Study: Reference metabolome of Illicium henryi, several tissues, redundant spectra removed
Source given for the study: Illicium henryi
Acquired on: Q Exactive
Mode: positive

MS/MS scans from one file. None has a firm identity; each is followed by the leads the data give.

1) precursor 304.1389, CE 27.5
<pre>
69.034 (5) C4H5O+
79.055 (7) C6H7+
81.058 (5)
81.070 (7) C6H9+
85.029 (7) C4H5O2+
86.097 (6) C5H12N+
96.081 (12) C6H10N+
97.029 (2)
123.044 (2)
124.076 (100) C7H10NO+ loss of C6H12O6
142.086 (16) C7H12NO2+ loss of C6H10O5
</pre>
Ion C13H22NO7+, likely [M+H]+ of C13H21NO7; structure open.

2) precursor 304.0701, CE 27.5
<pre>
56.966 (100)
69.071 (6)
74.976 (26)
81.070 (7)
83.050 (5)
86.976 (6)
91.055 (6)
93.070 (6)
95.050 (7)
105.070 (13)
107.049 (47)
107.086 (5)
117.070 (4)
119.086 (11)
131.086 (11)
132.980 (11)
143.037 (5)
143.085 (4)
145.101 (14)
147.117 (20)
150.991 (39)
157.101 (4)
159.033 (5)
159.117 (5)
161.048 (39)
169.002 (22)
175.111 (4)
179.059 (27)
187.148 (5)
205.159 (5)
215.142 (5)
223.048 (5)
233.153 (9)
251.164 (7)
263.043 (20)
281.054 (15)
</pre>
Small ions: 107.049 C7H7O+, 95.050 C6H7O+, 93.070 C7H9+, 91.055 C7H7+, 81.070 C6H9+. Formula: undetermined. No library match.

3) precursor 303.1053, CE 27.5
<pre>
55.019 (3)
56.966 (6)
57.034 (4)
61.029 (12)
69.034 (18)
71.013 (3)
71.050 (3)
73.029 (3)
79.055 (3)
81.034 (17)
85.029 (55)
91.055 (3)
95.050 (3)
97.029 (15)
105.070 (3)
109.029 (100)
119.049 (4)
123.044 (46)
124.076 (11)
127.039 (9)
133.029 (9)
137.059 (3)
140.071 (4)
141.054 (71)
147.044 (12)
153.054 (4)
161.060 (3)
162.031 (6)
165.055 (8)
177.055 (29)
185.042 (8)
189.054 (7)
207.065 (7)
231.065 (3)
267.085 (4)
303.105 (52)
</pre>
Neutral losses: C6H10O5 to 141.054. Small ions: 127.039 C6H7O3+, 124.076 C7H10NO+, 123.044 C7H7O2+, 109.029 C6H5O2+, 97.029 C5H5O2+, 85.029 C4H5O2+, 81.034 C5H5O+. Formula: undetermined. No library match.

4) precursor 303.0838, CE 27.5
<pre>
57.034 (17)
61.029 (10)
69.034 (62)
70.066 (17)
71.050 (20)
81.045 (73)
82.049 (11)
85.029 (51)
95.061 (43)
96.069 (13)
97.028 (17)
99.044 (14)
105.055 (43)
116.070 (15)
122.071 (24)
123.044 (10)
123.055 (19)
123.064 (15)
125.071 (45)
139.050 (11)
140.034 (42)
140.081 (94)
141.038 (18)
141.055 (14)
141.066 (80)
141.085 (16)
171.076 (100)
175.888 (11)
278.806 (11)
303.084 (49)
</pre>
Small ions: 171.076 C7H11N2O3+, 141.066 C6H9N2O2+, 141.055 C7H9O3+, 125.071 C6H9N2O+, 123.044 C7H7O2+, 122.071 C6H8N3+, 105.055 C4H9O3+, 99.044 C5H7O2+, 97.028 C5H5O2+, 95.061 C5H7N2+, 85.029 C4H5O2+, 81.045 C4H5N2+, 71.050 C4H7O+, 69.034 C4H5O+, 57.034 C3H5O+. Tentative formulas, best first: C12H11N6O4+ (81% of fragment height). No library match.

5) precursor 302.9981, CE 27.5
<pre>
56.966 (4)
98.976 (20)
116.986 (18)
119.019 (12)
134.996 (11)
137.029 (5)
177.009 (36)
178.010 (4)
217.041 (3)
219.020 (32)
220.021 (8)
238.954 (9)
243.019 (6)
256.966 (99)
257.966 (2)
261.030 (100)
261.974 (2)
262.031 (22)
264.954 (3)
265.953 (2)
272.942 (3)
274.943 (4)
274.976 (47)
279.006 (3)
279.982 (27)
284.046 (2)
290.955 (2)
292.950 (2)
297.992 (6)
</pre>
Reads as metal adduct ion.

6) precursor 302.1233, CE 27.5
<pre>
57.034 (5) C3H5O+
61.029 (6) C2H5O2+
67.055 (57) C5H7+
69.034 (30) C4H5O+
69.071 (17) C5H9+
71.050 (2)
81.034 (7) C5H5O+
81.070 (5) C6H9+
85.029 (46) C4H5O2+
93.070 (4)
94.066 (5) C6H8N+
95.049 (84) C6H7O+
97.029 (38) C5H5O2+
103.039 (4) C4H7O3+ loss of C9H13NO4
105.070 (7) C8H9+ loss of C5H11NO7
109.029 (13) C6H5O2+ loss of C7H15NO5
112.076 (60) C6H10NO+ loss of C7H10O6
113.060 (8) C6H9O2+ loss of C7H11NO5
117.070 (4) C9H9+ loss of C4H11NO7
119.086 (4) C9H11+ loss of C4H9NO7
122.060 (5) C7H8NO+ loss of C6H12O6
124.076 (5) C7H10NO+ loss of C6H10O6
127.039 (6) C6H7O3+ loss of C7H13NO4
129.070 (2)
140.070 (100) C7H10NO2+ loss of C6H10O5
143.086 (6) C11H11+ loss of C2H9NO7
145.101 (6) C11H13+ loss of C2H7NO7
154.086 (7) C8H12NO2+ loss of C5H8O5
159.117 (2)
161.097 (3)
178.086 (2)
182.081 (46) C9H12NO3+ loss of C4H8O4
206.081 (12) C11H12NO3+ loss of C2H8O4
248.091 (5)
249.148 (5)
302.126 (4) C13H20NO7+ (precursor)
</pre>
Ion C13H20NO7+, likely [M+H]+ of C13H19NO7; structure open.
Chance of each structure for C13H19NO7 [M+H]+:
  CCC1=C(C)C(=O)N(C2OC(CO)C(O)C(O)C2O)C1=O, p=39%
  not listed, p=61%

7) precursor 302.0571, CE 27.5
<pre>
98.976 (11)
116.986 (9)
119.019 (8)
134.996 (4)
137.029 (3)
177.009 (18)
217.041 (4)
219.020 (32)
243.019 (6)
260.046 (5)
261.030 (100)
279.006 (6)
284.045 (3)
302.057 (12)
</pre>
Tentative formulas, best first: C12H13N3NaO3S+ (66% of fragment height). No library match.

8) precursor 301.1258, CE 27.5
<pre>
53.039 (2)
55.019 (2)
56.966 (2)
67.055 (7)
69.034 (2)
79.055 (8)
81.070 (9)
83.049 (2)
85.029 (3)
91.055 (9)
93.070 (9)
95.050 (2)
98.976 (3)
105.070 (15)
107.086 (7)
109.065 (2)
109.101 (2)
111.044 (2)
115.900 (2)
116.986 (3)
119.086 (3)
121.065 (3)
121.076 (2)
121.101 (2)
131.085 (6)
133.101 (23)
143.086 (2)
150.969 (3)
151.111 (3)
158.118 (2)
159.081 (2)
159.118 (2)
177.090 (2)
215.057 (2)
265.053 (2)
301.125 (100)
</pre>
Tentative formulas, best first: C18H21O2S+ (78% of fragment height); C12H22NaO7+ (78% of fragment height). Under C18H21O2S+: main product ions: 159.118 C12H15+, 159.081 C11H11O+, 151.111 C10H15O+, 143.086 C11H11+, 133.101 C10H13+, 131.085 C10H11+, 121.101 C9H13+, 121.065 C8H9O+, 119.086 C9H11+, 111.044 C6H7O2+, 109.101 C8H13+, 109.065 C7H9O+, 107.086 C8H11+, 105.070 C8H9+, 95.050 C6H7O+, 93.070 C7H9+, 91.055 C7H7+, 85.029 C4H5O2+, 83.049 C5H7O+, 81.070 C6H9+, 79.055 C6H7+, 69.034 C4H5O+, 67.055 C5H7+, 55.019 C3H3O+, 53.039 C4H5+. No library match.
